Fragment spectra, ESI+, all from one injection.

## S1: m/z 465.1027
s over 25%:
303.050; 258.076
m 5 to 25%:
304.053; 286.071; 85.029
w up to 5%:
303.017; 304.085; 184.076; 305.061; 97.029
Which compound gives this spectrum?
Ion formula C21H21O12+; adduct and structure open. A better scan would help confirm this. Confidence 0.96. tR 2.5 min.
Peak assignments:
303.050 C15H11O7+ (loss of C6H10O5)
85.029 C4H5O2+

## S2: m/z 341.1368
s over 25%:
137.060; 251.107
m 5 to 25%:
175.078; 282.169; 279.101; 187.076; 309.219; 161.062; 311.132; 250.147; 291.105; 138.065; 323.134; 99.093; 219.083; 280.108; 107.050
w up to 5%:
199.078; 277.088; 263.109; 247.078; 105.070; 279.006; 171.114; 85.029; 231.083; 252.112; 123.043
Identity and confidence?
[M+H-H2O]+ of C20H22O6; a weak lead is pinoresinol, COc1cc(C2OCC3C(c4ccc(O)c(OC)c4)OCC23)ccc1O or something close to it. A better scan would help confirm this. Confidence 0.50. tR 2.7 min.
Ranked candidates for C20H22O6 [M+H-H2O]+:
pinoresinol, COc1cc(C2OCC3C(c4ccc(O)c(OC)c4)OCC23)ccc1O 0.33
Dehydrodiconiferyl alcohol, COc1cc(C2Oc3c(OC)cc(C=CCO)cc3C2CO)ccc1O 0.08
not listed 0.59
Peak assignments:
279.101 C18H15O3+ (loss of C2H6O2)
251.107 C17H15O2+ (loss of C3H6O3)
187.076 C12H11O2+ (loss of C8H10O3)
137.060 C8H9O2+
123.043 C7H7O2+
107.050 C7H7O+
105.070 C8H9+
85.029 C4H5O2+

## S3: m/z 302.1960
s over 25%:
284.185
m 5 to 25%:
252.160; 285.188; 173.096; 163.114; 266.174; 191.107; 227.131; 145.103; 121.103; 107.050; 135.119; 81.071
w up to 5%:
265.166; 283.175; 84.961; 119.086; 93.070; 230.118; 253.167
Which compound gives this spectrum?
Likely formula C15H27NO5 ([M+H]+, ion C15H28NO5+). Confidence 0.80. tR 3.2 min.
Peak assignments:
284.185 C15H26NO4+ (loss of H2O)
266.174 C15H24NO3+ (loss of 2 H2O)
252.160 C14H22NO3+ (loss of CH6O2)
191.107 C12H15O2+ (loss of C3H13NO3)
173.096 C12H13O+ (loss of C3H15NO4)
81.071 C6H9+

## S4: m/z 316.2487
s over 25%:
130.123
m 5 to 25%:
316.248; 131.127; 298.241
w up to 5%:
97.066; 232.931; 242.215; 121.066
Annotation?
Best ion formula, uncertain: C17H34NO4+. A better scan would help confirm this. Confidence 0.80. tR 3.0 min.
Peak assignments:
316.248 C17H34NO4+ precursor
130.123 C7H16NO+ (loss of C10H18O3)

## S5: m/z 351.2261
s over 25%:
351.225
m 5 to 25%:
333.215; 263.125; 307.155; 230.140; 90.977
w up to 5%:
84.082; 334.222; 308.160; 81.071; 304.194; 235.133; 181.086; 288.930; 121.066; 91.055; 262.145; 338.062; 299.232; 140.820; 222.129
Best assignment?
Best ion formula, uncertain: C17H32N2NaO4+. Confidence 0.51. tR 2.8 min.
Peak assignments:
351.225 C17H32N2NaO4+ precursor
333.215 C17H30N2NaO3+ (loss of H2O)
299.232 C16H31N2O3+ (loss of CHNaO)
263.125 C13H20NaO4+ (loss of C4H12N2)
235.133 C14H19O3+ (loss of C3H13N2NaO)
181.086 C10H13O3+ (loss of C7H19N2NaO)
91.055 C7H7+
84.082 C5H10N+
81.071 C6H9+

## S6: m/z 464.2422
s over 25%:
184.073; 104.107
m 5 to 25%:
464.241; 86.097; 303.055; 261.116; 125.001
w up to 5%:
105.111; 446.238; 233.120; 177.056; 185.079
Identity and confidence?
Fragments with one fitting formula: 104.107 C5H14NO+, 86.097 C5H12N+. Formula: undetermined. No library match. tR 3.3 min.

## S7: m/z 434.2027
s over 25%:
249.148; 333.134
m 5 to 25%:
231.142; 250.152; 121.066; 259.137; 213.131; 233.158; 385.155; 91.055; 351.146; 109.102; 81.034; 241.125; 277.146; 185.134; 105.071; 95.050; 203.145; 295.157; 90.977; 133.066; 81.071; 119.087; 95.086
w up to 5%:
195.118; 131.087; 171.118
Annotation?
Likely formula C19H28O10 ([M+NH4]+, ion C19H32NO10+). A better scan would help confirm this. Confidence 0.71. tR 3.4 min.
Peak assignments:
333.134 C18H21O6+ (loss of CH11NO4)
249.148 C15H21O3+ (loss of C4H11NO7)
109.102 C8H13+
105.071 C8H9+
95.086 C7H11+
95.050 C6H7O+
91.055 C7H7+
81.071 C6H9+
81.034 C5H5O+

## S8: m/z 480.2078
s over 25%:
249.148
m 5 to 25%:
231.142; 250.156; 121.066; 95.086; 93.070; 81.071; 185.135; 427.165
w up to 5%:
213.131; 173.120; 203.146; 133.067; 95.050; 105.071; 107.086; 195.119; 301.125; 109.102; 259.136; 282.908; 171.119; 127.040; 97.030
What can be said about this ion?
Fragments with one fitting formula: 95.086 C7H11+, 93.070 C7H9+, 81.071 C6H9+. Formula: undetermined. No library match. tR 3.4 min.

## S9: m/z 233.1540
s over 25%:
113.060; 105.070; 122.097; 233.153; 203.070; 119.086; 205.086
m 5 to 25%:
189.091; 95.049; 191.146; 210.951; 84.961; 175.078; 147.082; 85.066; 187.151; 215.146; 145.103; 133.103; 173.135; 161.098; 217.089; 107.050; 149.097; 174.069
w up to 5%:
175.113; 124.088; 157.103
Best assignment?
Best ion formula, uncertain: C15H21O2+. Confidence 0.78. tR 3.3 min.
Ranked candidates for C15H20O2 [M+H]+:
1-(2,4,6-trimethylphenyl)hexane-1,5-dione, CC(=O)CCCC(=O)c1c(C)cc(C)cc1C 0.13
not listed 0.87
Peak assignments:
233.153 C15H21O2+ precursor
189.091 C12H13O2+ (loss of C3H8)
119.086 C9H11+ (loss of C6H10O2)
113.060 C6H9O2+ (loss of C9H12)
107.050 C7H7O+ (loss of C8H14O)
105.070 C8H9+ (loss of C7H12O2)
95.049 C6H7O+ (loss of C9H14O)
85.066 C5H9O+ (loss of C10H12O)

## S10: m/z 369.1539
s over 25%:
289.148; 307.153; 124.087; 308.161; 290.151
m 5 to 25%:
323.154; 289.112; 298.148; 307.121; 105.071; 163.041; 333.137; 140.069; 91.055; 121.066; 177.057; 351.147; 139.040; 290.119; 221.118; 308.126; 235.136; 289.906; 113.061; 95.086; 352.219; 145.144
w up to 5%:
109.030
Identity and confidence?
Fragments with one fitting formula: 145.144 C6H17N4+, 124.087 C6H10N3+, 91.055 C7H7+. Formula: undetermined. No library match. tR 2.7 min.

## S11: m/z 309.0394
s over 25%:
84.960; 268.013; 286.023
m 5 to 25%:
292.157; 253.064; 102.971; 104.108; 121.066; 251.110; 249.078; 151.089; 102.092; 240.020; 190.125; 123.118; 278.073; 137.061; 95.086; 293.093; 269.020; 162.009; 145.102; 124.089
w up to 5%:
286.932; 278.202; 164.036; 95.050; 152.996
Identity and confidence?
Fragments with one fitting formula: 121.066 C8H9O+, 104.108 C5H14NO+, 95.086 C7H11+. Formula: undetermined. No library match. tR 2.6 min.

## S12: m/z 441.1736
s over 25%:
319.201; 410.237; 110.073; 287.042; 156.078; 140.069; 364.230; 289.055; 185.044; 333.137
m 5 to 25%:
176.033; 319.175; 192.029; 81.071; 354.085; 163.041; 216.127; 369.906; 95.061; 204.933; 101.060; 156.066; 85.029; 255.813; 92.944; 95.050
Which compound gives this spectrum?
Fragments with one fitting formula: 156.066 C7H10NO3+, 101.060 C5H9O2+, 95.061 C5H7N2+, 85.029 C4H5O2+, 81.071 C6H9+. Formula: undetermined. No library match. tR 2.6 min.

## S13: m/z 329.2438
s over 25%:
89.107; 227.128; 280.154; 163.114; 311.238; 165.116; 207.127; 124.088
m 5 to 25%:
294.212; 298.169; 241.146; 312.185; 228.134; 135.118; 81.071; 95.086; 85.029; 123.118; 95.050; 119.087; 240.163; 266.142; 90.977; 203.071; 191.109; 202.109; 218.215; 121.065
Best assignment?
Likely formula C17H32N2O4 ([M+H]+, ion C17H33N2O4+). Confidence 0.73. tR 2.8 min.
Peak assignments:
227.128 C12H19O4+ (loss of C5H14N2)
165.116 C10H15NO+•
123.118 C9H15+
121.065 C8H9O+
95.086 C7H11+
95.050 C6H7O+
89.107 C4H13N2+
85.029 C4H5O2+
81.071 C6H9+

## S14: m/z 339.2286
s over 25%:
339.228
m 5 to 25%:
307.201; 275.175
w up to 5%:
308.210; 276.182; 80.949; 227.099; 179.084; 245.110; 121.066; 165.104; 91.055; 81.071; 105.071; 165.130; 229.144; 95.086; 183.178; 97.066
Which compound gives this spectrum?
Best ion formula, uncertain: C21H32NaO2+. This ion alone may not settle the call. tR 3.3 min.

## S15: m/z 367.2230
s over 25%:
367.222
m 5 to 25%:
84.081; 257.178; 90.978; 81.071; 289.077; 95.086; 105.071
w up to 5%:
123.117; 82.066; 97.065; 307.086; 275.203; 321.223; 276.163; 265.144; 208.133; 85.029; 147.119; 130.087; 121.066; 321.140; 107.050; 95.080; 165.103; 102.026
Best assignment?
Best ion formula, uncertain: C19H31N2O5+. Confidence 0.59. tR 3.0 min.
Peak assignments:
367.222 C19H31N2O5+ precursor
276.163 C19H20N2+•
265.144 C15H21O4+ (loss of C4H10N2O)
257.178 C17H23NO+•
208.133 C12H18NO2+ (loss of C7H13NO3)
165.103 C9H13N2O+
123.117 C9H15+
107.050 C7H7O+
97.065 C6H9O+
95.086 C7H11+
85.029 C4H5O2+
84.081 C5H10N+
82.066 C5H8N+
81.071 C6H9+

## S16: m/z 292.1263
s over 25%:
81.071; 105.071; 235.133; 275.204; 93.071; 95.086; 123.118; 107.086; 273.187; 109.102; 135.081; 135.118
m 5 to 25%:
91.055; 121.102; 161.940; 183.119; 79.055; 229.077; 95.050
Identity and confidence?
Fragments with one fitting formula: 109.102 C8H13+, 107.086 C8H11+, 95.086 C7H11+, 93.071 C7H9+, 91.055 C7H7+. Formula: undetermined. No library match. tR 3.4 min.

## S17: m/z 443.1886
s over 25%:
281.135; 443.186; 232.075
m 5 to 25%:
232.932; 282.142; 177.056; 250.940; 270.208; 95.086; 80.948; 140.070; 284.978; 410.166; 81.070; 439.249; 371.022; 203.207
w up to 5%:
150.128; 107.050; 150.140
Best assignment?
Likely formula C19H32O10 ([M+Na]+, ion C19H32NaO10+). A better scan would help confirm this. Confidence 0.91. tR 3.2 min.
Peak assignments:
443.186 C19H32NaO10+ precursor
281.135 C13H22NaO5+ (loss of C6H10O5)
107.050 C7H7O+
95.086 C7H11+
81.070 C6H9+

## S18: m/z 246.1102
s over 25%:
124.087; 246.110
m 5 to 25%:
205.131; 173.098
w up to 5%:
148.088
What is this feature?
Best ion formula, uncertain: C12H17NNaO3+. This ion alone may not settle the call. tR 3.0 min.

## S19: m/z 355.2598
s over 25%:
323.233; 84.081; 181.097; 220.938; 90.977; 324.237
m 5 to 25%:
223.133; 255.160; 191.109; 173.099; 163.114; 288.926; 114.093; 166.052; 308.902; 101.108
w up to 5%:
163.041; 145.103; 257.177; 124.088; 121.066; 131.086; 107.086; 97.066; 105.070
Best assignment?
Best ion formula, uncertain: C19H35N2O4+. This ion alone may not settle the call. Confidence 0.63. tR 3.4 min.
Peak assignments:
323.233 C18H31N2O3+ (loss of CH4O)
255.160 C14H23O4+ (loss of C5H12N2)
223.133 C13H19O3+ (loss of C6H16N2O)
181.097 C9H13N2O2+ (loss of C10H22O2)
131.086 C10H11+
101.108 C5H13N2+
84.081 C5H10N+

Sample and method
Sample origin: Zea mays with Bacillus subtilis
MS platform: Q-Exactive
Preparation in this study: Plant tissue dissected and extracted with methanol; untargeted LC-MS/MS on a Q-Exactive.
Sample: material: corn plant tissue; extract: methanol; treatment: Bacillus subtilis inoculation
Study: Corn-Bacillus Interaction V
Tags: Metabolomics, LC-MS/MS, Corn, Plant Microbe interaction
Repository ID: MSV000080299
